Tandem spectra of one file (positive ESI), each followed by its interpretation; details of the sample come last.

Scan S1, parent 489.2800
67.0546, 7.02 "C5H7+"; 81.0702, 13.11 "C6H9+"; 95.0854, 23.49 "C7H11+"; 99.0808, 7.83 "C6H11O+"; 107.0861, 6.86 "C8H11+"; 119.0859, 8.25 "C9H11+"; 121.1013, 7.20 "C9H13+"; 123.1171, 7.08 "C9H15+"; 145.1011, 7.32 "C11H13+"; 161.1324, 8.12 "C12H17+"; 168.1016, 8.86; 180.1020, 32.50; 205.1208, 8.36 "C11H18NaO2+"; 489.2853, 100.00 "precursor"
ID: Tentative composition C26H42NaO7+. This ion alone may not settle the call. Confidence 0.55. Observed at 3.7 min.

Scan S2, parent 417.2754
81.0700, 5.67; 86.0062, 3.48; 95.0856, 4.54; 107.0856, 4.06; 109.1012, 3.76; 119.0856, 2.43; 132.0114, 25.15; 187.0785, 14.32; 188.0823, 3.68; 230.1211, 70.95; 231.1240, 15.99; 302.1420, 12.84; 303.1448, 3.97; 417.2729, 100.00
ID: By mass alone: 109.1012 C8H13+, 107.0856 C8H11+, 95.0856 C7H11+, 81.0700 C6H9+. Observed at 3.9 min.

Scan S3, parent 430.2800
81.0703, 17.26 "C6H9+"; 95.0856, 18.73 "C7H11+"; 107.0859, 8.86 "C8H11+"; 119.0857, 10.13 "C9H11+"; 133.0649, 100.00 "C9H9O+"; 134.0682, 23.25; 149.0963, 9.49 "C10H13O+"; 217.1227, 13.32 "C14H17O2+"; 229.1591, 10.34 "C16H21O+"; 247.1689, 20.69; 323.1999, 15.09; 341.2112, 19.30 "C22H29O3+ (H11NO4 lost)"; 359.2209, 20.12 "C22H31O4+ (H9NO3 lost)"; 377.2337, 11.71 "C22H33O5+ (2 H2O + NH3 lost)"
ID: Ion C22H40NO7+, likely [M+NH4]+ of C22H36O7; structure open. Confidence 0.88. Observed at 4.1 min.

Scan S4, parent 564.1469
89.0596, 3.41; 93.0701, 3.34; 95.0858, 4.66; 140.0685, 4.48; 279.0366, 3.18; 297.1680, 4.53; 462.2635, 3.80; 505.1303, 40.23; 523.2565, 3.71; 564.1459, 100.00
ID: By mass alone: 95.0858 C7H11+, 93.0701 C7H9+, 89.0596 C4H9O2+. Observed at 4.3 min.

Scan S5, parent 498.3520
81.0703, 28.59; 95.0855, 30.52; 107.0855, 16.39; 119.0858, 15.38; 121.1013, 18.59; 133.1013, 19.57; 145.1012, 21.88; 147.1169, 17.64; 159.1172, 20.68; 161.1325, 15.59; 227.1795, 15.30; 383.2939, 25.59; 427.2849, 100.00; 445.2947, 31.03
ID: By mass alone: 161.1325 C12H17+, 159.1172 C12H15+, 147.1169 C11H15+, 145.1012 C11H13+, 133.1013 C10H13+, 121.1013 C9H13+, 119.0858 C9H11+, 107.0855 C8H11+, 95.0855 C7H11+, 81.0703 C6H9+. Observed at 4.4 min.

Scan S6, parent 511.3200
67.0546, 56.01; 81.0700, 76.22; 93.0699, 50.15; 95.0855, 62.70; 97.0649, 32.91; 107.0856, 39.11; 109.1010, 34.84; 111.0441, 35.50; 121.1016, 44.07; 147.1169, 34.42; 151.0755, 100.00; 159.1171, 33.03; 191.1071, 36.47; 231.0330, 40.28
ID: By mass alone: 159.1171 C12H15+, 147.1169 C11H15+, 121.1016 C9H13+, 109.1010 C8H13+, 107.0856 C8H11+, 95.0855 C7H11+, 93.0699 C7H9+, 81.0700 C6H9+, 67.0546 C5H7+. Tentative formulas, best first: C35H43O3+ (score 0.35, explains 95%). Observed at 4.9 min.

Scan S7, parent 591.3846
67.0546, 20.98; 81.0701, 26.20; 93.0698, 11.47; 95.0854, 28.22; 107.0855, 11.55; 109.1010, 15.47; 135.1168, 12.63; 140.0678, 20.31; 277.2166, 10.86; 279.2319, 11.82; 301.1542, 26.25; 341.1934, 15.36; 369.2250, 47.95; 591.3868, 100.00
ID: By mass alone: 135.1168 C10H15+, 109.1010 C8H13+, 107.0855 C8H11+, 95.0854 C7H11+, 93.0698 C7H9+, 81.0701 C6H9+, 67.0546 C5H7+. Tentative formulas, best first: C29H55N2O10+ (score 0.16, explains 94%). Observed at 5.1 min.

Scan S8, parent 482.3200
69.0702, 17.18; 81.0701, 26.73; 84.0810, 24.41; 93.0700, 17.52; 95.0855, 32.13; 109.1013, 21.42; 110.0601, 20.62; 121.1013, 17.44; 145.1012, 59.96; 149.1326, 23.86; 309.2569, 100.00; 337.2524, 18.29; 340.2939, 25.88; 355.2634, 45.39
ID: By mass alone: 149.1326 C11H17+, 145.1012 C11H13+, 121.1013 C9H13+, 109.1013 C8H13+, 95.0855 C7H11+, 93.0700 C7H9+, 84.0810 C5H10N+, 81.0701 C6H9+, 69.0702 C5H9+. Observed at 5.1 min.

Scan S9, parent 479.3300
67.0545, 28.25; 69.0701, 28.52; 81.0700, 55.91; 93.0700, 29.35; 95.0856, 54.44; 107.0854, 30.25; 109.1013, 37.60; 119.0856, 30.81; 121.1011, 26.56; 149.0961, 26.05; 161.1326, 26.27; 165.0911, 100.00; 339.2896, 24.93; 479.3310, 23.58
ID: By mass alone: 161.1326 C12H17+, 121.1011 C9H13+, 119.0856 C9H11+, 109.1013 C8H13+, 107.0854 C8H11+, 95.0856 C7H11+, 93.0700 C7H9+, 81.0700 C6H9+, 69.0701 C5H9+, 67.0545 C5H7+. Tentative formulas, best first: C27H47N2O3S+ (score 0.31, explains 96%). Observed at 5.2 min.

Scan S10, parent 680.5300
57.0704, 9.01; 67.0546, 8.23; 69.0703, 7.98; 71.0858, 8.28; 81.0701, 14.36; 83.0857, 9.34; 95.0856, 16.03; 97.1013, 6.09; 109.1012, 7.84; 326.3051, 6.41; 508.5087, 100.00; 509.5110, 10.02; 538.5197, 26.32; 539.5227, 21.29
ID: By mass alone: 109.1012 C8H13+, 97.1013 C7H13+, 95.0856 C7H11+, 83.0857 C6H11+, 81.0701 C6H9+, 71.0858 C5H11+, 69.0703 C5H9+, 67.0546 C5H7+, 57.0704 C4H9+. Observed at 5.2 min.

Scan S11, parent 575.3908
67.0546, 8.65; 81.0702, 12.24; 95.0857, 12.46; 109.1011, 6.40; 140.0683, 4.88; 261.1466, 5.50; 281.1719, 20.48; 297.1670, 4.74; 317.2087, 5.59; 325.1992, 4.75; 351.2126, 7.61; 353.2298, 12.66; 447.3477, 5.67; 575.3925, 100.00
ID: Tentative formulas, best first: C29H55N2O9+ (score 0.79, explains 91%); C32H56NaO7+ (score 0.19, explains 96%). The first would be C29H54N2O9 as [M+H]+. If C29H55N2O9+: fragments: 447.3477 C28H47O4+, 353.2298 C15H33N2O7+, 351.2126 C15H31N2O7+, 325.1992 C18H29O5+, 317.2087 C15H29N2O5+, 297.1670 C11H25N2O7+, 281.1719 C11H25N2O6+, 109.1011 C8H13+, 95.0857 C7H11+, 81.0702 C6H9+, 67.0546 C5H7+. Observed at 5.3 min.

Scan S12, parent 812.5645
67.0546, 10.05 "C5H7+"; 69.0702, 7.67 "C5H9+"; 81.0701, 13.76 "C6H9+"; 83.0857, 8.62 "C6H11+"; 86.0964, 12.02 "C5H12N+"; 95.0856, 13.45 "C7H11+"; 109.1012, 7.04 "C8H13+"; 184.0733, 96.39 "C5H15NO4P+"; 266.2832, 7.64 "C18H36N+"; 308.2945, 9.65 "C20H38NO+"; 326.3053, 21.26 "C20H40NO2+"; 534.5252, 8.17 "C35H68NO2+"; 552.5347, 100.00 "C35H70NO3+"; 553.5376, 12.08
ID: A weak lead: PI-Cer 35:0;O3, C41H82NO12P, [M+H]+. Confidence 0.64. Observed at 5.3 min.

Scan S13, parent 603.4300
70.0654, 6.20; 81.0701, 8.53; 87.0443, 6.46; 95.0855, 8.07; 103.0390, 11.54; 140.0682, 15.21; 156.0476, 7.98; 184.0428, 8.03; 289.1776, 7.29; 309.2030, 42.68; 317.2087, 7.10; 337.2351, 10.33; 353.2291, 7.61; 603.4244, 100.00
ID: By mass alone: 103.0390 C4H7O3+, 95.0855 C7H11+, 87.0443 C4H7O2+, 81.0701 C6H9+, 70.0654 C4H8N+. Observed at 5.4 min.

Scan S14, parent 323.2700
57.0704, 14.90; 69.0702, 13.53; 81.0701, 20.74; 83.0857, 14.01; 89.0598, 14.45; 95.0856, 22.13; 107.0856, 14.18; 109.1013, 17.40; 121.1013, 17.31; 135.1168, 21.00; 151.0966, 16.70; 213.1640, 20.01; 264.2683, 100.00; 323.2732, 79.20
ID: By mass alone: 135.1168 C10H15+, 121.1013 C9H13+, 109.1013 C8H13+, 107.0856 C8H11+, 95.0856 C7H11+, 89.0598 C4H9O2+, 83.0857 C6H11+, 81.0701 C6H9+, 69.0702 C5H9+, 57.0704 C4H9+. Tentative formulas, best first: C19H35N2O2+ (score 0.23, explains 91%). Observed at 5.4 min.

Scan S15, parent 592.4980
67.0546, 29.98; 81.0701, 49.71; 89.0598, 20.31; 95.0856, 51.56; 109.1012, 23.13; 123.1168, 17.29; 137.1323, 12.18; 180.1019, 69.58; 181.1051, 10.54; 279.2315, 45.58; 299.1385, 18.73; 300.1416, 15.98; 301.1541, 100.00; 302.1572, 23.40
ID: By mass alone: 137.1323 C10H17+, 123.1168 C9H15+, 109.1012 C8H13+, 95.0856 C7H11+, 89.0598 C4H9O2+, 81.0701 C6H9+, 67.0546 C5H7+. Observed at 5.4 min.

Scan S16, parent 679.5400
57.0704, 18.21 "C4H9+"; 67.0546, 15.53 "C5H7+"; 69.0702, 14.70 "C5H9+"; 71.0859, 16.47 "C5H11+"; 81.0701, 24.27 "C6H9+"; 83.0857, 16.09 "C6H11+"; 95.0855, 28.91 "C7H11+"; 97.1012, 11.69 "C7H13+"; 109.1012, 15.23 "C8H13+"; 326.3048, 18.91 "C20H40NO2+"; 508.5088, 39.92 "C33H66NO2+"; 537.4878, 14.70; 538.5195, 100.00 "C34H68NO3+"; 539.5228, 12.36
ID: Probably PE-Cer 34:0;O3, C36H75N2O7P, as [M+H]+. Confidence 0.89. Observed at 5.4 min.

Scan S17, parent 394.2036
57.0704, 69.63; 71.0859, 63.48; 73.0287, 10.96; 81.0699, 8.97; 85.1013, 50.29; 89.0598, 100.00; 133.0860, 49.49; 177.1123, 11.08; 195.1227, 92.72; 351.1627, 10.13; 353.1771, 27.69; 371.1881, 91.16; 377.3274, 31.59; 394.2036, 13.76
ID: By mass alone: 89.0598 C4H9O2+, 85.1013 C6H13+, 81.0699 C6H9+, 73.0287 C3H5O2+, 71.0859 C5H11+, 57.0704 C4H9+. Observed at 5.5 min.

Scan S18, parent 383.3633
59.0497, 12.32 "C3H7O+"; 69.0702, 8.11 "C5H9+"; 81.0703, 8.12 "C6H9+"; 83.0858, 6.43 "C6H11+"; 86.0965, 46.68 "C5H12N+"; 87.0441, 64.31 "C4H7O2+"; 95.0857, 8.14 "C7H11+"; 100.0758, 8.82 "C5H10NO+"; 109.1013, 8.52 "C8H13+"; 128.1069, 52.25 "C7H14NO+"; 135.1168, 7.25 "C10H15+"; 145.1336, 100.00 "C7H17N2O+"; 324.3260, 6.66 "C21H42NO+ (C2H5NO lost)"; 383.3667, 34.86 "precursor"
ID: Ion C23H47N2O2+, likely [M+H]+ of C23H46N2O2; structure open. Confidence 0.89. Observed at 5.6 min.
Possible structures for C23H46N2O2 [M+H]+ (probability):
  CCCCCCCCCCCCCCCC(=O)NCCCCCNC(C)=O (in silico), p=0.19
  none of these, p=0.81

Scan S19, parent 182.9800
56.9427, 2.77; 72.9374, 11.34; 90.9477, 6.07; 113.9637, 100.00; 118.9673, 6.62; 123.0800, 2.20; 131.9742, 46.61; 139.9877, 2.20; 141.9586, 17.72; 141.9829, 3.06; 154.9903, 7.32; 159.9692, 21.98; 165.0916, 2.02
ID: Likely inorganic or metal-containing ion. Confidence 0.80. Observed at 5.6 min.

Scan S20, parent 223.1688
81.0701, 32.25 "C6H9+"; 93.0699, 78.17 "C7H9+"; 95.0855, 37.01 "C7H11+"; 107.0855, 52.54 "C8H11+"; 113.9637, 100.00; 121.1011, 38.23 "C9H13+"; 131.9742, 35.18; 141.9586, 85.94; 155.9747, 42.43; 159.9692, 89.40; 163.1481, 68.31 "C12H19+ (C2H4O2 lost)"; 177.9563, 27.73; 200.9724, 34.03; 205.1587, 32.10 "C14H21O+ (H2O lost)"
ID: Tentative composition C14H23O2+. Confidence 0.72. Observed at 5.7 min.

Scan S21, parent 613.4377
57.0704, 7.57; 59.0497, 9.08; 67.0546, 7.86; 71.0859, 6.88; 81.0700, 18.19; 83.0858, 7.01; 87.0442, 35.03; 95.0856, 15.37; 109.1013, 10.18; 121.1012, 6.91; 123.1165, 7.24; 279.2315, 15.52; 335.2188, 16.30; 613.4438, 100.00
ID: By mass alone: 123.1165 C9H15+, 121.1012 C9H13+, 109.1013 C8H13+, 95.0856 C7H11+, 87.0442 C4H7O2+, 83.0858 C6H11+, 81.0700 C6H9+, 71.0859 C5H11+, 67.0546 C5H7+, 59.0497 C3H7O+, 57.0704 C4H9+. Observed at 5.8 min.

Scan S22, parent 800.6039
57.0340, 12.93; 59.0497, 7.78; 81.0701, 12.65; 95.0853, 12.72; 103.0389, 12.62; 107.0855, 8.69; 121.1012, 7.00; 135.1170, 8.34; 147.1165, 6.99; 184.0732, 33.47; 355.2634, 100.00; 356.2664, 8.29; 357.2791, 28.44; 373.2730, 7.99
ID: By mass alone: 147.1165 C11H15+, 135.1170 C10H15+, 121.1012 C9H13+, 107.0855 C8H11+, 103.0389 C4H7O3+, 95.0853 C7H11+, 81.0701 C6H9+, 59.0497 C3H7O+, 57.0340 C3H5O+. Observed at 5.8 min.

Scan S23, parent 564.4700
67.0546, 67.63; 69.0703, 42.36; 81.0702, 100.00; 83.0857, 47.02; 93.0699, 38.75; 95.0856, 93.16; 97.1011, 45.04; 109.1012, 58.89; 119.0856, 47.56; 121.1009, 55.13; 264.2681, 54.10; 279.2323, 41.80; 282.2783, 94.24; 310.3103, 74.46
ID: By mass alone: 121.1009 C9H13+, 119.0856 C9H11+, 109.1012 C8H13+, 97.1011 C7H13+, 95.0856 C7H11+, 93.0699 C7H9+, 83.0857 C6H11+, 81.0702 C6H9+, 69.0703 C5H9+, 67.0546 C5H7+. Observed at 5.8 min.

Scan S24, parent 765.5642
59.0496, 11.41 "C3H7O+"; 81.0701, 10.52 "C6H9+"; 95.0855, 11.24 "C7H11+"; 109.1011, 9.27 "C8H13+"; 125.0963, 8.39 "C8H13O+"; 147.1169, 11.16 "C11H15+"; 215.1795, 12.60 "C16H23+"; 227.1433, 10.65 "C16H19O+"; 245.1535, 12.66 "C16H21O2+"; 309.2569, 56.15 "C23H33+"; 337.2519, 26.20 "C24H33O+"; 355.2632, 100.00 "C24H35O2+"; 357.2792, 37.84 "C24H37O2+"; 373.2740, 23.78 "C24H37O3+"
ID: Tentative composition C48H77O7+. Confidence 0.66. Observed at 5.9 min.
Possible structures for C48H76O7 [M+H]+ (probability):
  CC(CCC(=O)OC1CCC2(C)C(CCC3C2CC(O)C2(C)C(C(C)CCC(=O)O)CCC32)C1)C1CCC2C3CCC4CC(O)CCC4(C)C3CC(=O)C12C, p=0.29
  CC(CCC(=O)O)C1CCC2C3C(O)CC4CC(OC(=O)CCC(C)C5CCC6C7CCC8CC(O)CCC8(C)C7CC(=O)C56C)CCC4(C)C3CCC12C (in silico), p=0.04
  none of these, p=0.67

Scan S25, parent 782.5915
59.0496, 13.93 "C3H7O+"; 81.0702, 9.30 "C6H9+"; 87.0441, 9.57 "C4H7O2+"; 184.0734, 14.44 "C9H12O4+•"; 215.1799, 11.62 "C16H23+"; 245.1537, 12.15 "C16H21O2+"; 309.2569, 52.34 "C23H33+"; 337.2521, 25.12 "C24H33O+"; 355.2634, 100.00 "C24H35O2+"; 356.2665, 10.94; 357.2790, 42.43 "C24H37O2+"; 373.2738, 51.61 "C24H37O3+"; 391.2853, 12.98 "C24H39O4+"; 729.5438, 9.44 "C48H73O5+ (2 H2O + NH3 lost)"
ID: Ion C48H80NO7+, likely [M+NH4]+ of C48H76O7; structure open. Confidence 0.74. Observed at 5.9 min.
Possible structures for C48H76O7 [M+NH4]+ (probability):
  CC(CCC(=O)OC1CCC2(C)C(CCC3C2CC(O)C2(C)C(C(C)CCC(=O)O)CCC32)C1)C1CCC2C3CCC4CC(O)CCC4(C)C3CC(=O)C12C, p=0.35
  CC(CCC(=O)OC1CCC2(C)C(C1)CC(O)C1C2CCC2(C)C(C(C)CCC(=O)O)CCC12)C1CCC2C3C(=O)CC4CC(O)CCC4(C)C3CCC12C, p=0.06
  none of these, p=0.59

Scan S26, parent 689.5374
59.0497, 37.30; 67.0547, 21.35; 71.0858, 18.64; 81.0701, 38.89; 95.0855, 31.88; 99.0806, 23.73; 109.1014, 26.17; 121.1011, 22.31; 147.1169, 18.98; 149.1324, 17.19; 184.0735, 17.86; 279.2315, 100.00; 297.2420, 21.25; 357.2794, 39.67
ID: By mass alone: 149.1324 C11H17+, 147.1169 C11H15+, 121.1011 C9H13+, 109.1014 C8H13+, 95.0855 C7H11+, 81.0701 C6H9+, 71.0858 C5H11+, 67.0547 C5H7+, 59.0497 C3H7O+. Observed at 5.9 min.

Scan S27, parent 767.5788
57.0340, 6.66 "C3H5O+"; 59.0496, 15.49 "C3H7O+"; 81.0700, 11.19 "C6H9+"; 95.0855, 13.64 "C7H11+"; 107.0855, 6.73 "C8H11+"; 109.1009, 10.01 "C8H13+"; 135.1169, 9.48 "C10H15+"; 149.1327, 7.54 "C11H17+"; 161.1323, 6.46 "C12H17+"; 201.1642, 6.04 "C15H21+"; 215.1800, 9.08 "C16H23+"; 339.2690, 7.77 "C24H35O+"; 357.2790, 100.00 "C24H37O2+"; 358.2813, 10.55
ID: [M+H]+ of C48H78O7; a weak lead is CC(CCC(=O)OC1CCC2(C)C(CCC3C2CC(O)C2(C)C(C(C)CCC(=O)O)CCC32)C1)C1CCC2C3CCC4CC(O)CCC4(C)C3CC(O)C12C or something close to it. Confidence 0.51. Observed at 6.0 min.

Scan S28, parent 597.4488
57.0704, 6.83 "C4H9+"; 67.0547, 7.07 "C5H7+"; 69.0702, 7.80 "C5H9+"; 73.0288, 5.77 "C3H5O2+"; 81.0702, 12.98 "C6H9+"; 83.0857, 8.56 "C6H11+"; 95.0856, 12.65 "C7H11+"; 97.1011, 6.54 "C7H13+"; 99.0439, 5.96 "C5H7O2+"; 109.1011, 7.55 "C8H13+"; 180.1021, 8.05; 247.1305, 11.30; 318.2162, 8.81; 597.4489, 100.00 "precursor"
ID: Tentative composition C38H61O5+. This ion alone may not settle the call. Confidence 0.69. Observed at 6.0 min.

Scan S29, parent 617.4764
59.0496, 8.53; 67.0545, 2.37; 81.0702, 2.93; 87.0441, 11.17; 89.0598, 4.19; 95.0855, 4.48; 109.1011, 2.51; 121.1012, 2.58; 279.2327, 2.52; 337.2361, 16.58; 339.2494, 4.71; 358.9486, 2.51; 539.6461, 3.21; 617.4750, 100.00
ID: Tentative formulas, best first: C38H65O6+ (score 0.55, explains 78%). The first would be C38H64O6 as [M+H]+. If C38H65O6+: fragments: 337.2361 C20H33O4+, 279.2327 C18H31O2+, 121.1012 C9H13+, 109.1011 C8H13+, 95.0855 C7H11+, 87.0441 C4H7O2+, 81.0702 C6H9+, 67.0545 C5H7+, 59.0496 C3H7O+. Observed at 6.1 min.

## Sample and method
Acquired on: Q Exactive
Sample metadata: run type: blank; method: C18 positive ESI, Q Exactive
Data set: Amerindians UrbanizationGradient
